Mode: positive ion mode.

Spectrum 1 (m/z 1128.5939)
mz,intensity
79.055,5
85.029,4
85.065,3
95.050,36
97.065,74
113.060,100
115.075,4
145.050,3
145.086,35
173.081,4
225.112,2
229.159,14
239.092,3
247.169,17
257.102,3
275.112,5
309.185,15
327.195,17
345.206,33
Small ions: 113.060 C6H9O2+, 97.065 C6H9O+, 95.050 C6H7O+. No formula scored well. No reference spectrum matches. Eluted at 7.0 min.

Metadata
Species: Pachypodium succulentum
Acquired on: Orbitrap Fusion
Setting: botanical garden, adult live plants
Material: leaf
Project: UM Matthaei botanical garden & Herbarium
